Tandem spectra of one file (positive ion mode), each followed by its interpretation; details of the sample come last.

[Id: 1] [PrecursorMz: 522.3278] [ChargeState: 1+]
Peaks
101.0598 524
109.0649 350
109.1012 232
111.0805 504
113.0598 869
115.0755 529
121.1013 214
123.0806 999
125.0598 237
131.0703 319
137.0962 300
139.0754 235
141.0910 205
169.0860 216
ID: Fragments: 123.0806 C8H11O+, 115.0755 C6H11O2+, 113.0598 C6H9O2+, 111.0805 C7H11O+, 109.0649 C7H9O+, 101.0598 C5H9O2+. Tentative composition C25H48NO10+. Estimated probability 0.52. RT = 383 s

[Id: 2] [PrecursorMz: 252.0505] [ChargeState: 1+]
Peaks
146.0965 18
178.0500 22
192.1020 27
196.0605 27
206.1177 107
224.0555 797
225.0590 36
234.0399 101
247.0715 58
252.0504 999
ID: Peaks explained: 234.0399 C11H8NO5+, 224.0555 C10H10NO5+. Tentative composition C11H10NO6+. Estimated probability 0.62. RT = 104 s

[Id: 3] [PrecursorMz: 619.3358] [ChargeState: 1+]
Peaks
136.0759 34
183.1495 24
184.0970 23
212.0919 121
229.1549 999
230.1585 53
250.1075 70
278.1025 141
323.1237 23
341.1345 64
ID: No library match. Candidate ion formulas, none certain: C34H48N2NaO7+ 0.13. RT = 258 s

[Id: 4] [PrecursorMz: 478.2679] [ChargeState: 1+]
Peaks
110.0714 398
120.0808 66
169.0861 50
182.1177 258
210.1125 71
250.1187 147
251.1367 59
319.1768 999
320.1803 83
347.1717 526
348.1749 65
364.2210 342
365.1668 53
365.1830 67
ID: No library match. Formula: undetermined. Small ions: 110.0714 C5H8N3+. Commonly read as 110.0714 (histidine immonium), though other structures fit. RT = 244 s

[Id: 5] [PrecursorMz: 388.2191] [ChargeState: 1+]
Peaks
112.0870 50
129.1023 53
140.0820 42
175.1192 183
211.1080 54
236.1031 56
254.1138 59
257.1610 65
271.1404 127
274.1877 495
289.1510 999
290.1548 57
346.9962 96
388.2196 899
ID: Assigned ions: 289.1510 C11H21N4O5+, 274.1877 C11H24N5O3+, 271.1404 C11H19N4O4+, 175.1192 C6H15N4O2+. Ion C16H30N5O6+, likely [M+H]+ of C16H29N5O6; structure open. Estimated probability 0.80. RT = 104 s

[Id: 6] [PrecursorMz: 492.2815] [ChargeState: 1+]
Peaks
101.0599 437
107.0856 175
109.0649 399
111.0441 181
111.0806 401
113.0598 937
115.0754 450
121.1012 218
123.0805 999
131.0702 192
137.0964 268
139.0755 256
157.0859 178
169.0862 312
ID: Peaks explained: 123.0805 C8H11O+, 115.0754 C6H11O2+, 113.0598 C6H9O2+, 101.0599 C5H9O2+. Ion C23H42NO10+, likely [M+NH4]+ of C23H38O10; structure open. Estimated probability 0.85. RT = 410 s

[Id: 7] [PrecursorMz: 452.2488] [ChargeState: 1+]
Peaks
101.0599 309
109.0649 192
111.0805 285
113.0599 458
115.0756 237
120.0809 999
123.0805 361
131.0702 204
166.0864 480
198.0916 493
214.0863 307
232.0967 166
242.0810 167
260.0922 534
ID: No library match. Formula: undetermined. Small ions: 123.0805 C8H11O+, 115.0756 C6H11O2+, 113.0599 C6H9O2+, 111.0805 C7H11O+, 101.0599 C5H9O2+. RT = 315 s

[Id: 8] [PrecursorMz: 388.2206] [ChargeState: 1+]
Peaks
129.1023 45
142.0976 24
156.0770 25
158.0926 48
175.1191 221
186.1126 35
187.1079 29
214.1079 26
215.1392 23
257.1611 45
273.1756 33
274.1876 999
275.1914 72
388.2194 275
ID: Tentative composition C16H30N5O6+. A better scan would help confirm this. Estimated probability 0.68. RT = 40 s

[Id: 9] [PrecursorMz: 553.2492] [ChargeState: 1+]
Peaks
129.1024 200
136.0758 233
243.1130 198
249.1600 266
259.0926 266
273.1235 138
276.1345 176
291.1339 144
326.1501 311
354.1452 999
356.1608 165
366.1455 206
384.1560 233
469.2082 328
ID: Ion C25H37N4O10+, likely [M+H]+ of C25H36N4O10; structure open. Class: Polypeptides. A better scan would help confirm this. Estimated probability 0.89. RT = 105 s

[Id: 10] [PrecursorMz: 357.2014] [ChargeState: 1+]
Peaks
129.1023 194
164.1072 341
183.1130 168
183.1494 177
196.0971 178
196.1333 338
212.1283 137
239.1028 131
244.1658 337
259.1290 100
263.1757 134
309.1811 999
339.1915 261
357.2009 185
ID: Assigned ions: 339.1915 C17H27N2O5+, 309.1811 C16H25N2O4+, 196.1333 C11H18NO2+, 164.1072 C10H14NO+. Tentative composition C17H29N2O6+. Estimated probability 0.75. RT = 41 s

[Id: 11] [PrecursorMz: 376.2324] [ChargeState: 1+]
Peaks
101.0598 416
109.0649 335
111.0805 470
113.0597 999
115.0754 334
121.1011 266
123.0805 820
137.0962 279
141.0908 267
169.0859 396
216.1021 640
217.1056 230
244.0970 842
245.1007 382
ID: Ion C18H34NO7+, likely [M+NH4]+ of C18H30O7; structure open. A better scan would help confirm this. Estimated probability 0.84. RT = 325 s

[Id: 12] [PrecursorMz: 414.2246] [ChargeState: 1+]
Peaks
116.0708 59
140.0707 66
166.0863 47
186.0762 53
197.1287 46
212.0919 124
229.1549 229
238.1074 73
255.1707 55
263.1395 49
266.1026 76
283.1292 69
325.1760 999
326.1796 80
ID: Main product ions: 325.1760 C16H25N2O5+, 283.1292 C13H19N2O5+, 266.1026 C13H16NO5+, 238.1074 C12H16NO4+, 229.1549 C11H21N2O3+, 212.0919 C10H14NO4+. Ion C19H32N3O7+, likely [M+H]+ of C19H31N3O7; structure open. Estimated probability 0.71. RT = 167 s

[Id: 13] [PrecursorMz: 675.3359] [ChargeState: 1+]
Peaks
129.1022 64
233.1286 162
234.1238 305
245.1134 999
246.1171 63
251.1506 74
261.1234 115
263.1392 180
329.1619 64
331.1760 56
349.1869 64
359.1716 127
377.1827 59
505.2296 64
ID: Main product ions: 263.1392 C14H19N2O3+, 245.1134 C10H17N2O5+, 234.1238 C12H16N3O2+. Tentative composition C32H47N6O10+. Estimated probability 0.53. RT = 135 s

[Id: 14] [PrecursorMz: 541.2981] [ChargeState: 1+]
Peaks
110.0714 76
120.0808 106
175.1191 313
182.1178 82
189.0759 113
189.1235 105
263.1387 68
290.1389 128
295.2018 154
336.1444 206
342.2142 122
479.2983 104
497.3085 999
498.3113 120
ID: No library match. Candidate ion formulas, none certain: C24H41N6O8+ 0.12. Mass differences fit CO2 to 497.3085. Small ions: 110.0714 C5H8N3+. RT = 195 s

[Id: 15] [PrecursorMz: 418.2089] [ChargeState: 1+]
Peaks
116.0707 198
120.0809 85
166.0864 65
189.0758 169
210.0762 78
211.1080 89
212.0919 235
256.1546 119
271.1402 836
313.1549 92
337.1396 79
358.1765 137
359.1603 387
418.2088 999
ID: Assigned ions: 359.1603 C19H23N2O5+, 271.1402 C11H19N4O4+, 212.0919 C10H14NO4+, 116.0707 C5H10NO2+. Tentative composition C20H28N5O5+. Estimated probability 0.54. RT = 170 s

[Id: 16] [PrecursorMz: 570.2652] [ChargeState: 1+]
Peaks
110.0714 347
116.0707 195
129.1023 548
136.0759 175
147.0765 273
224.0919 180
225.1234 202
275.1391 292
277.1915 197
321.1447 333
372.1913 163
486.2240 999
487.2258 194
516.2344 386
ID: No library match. Candidate ion formulas, none certain: C26H40N3O11+ 0.67. Top candidate: [M+H]+ of C26H39N3O11. If C26H40N3O11+: fragment formulas: 516.2344 C26H34N3O8+, 486.2240 C25H32N3O7+, 321.1447 C16H21N2O5+, 275.1391 C15H19N2O3+, 147.0765 C5H11N2O3+, 110.0714 C5H8N3+. Mass differences fit 3 H2O to 516.2344. RT = 135 s

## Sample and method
Organism or sample type: Rhizobacter sp. OV335
Instrument: Q Exactive
This injection: extract: methanol-water (1:1); strain: Rhizobacter sp. OV335; medium: R2A; material: culture supernatant; method: C18 reverse phase, positive mode, Q Exactive
Project: Populus trees 153 microbial isolates
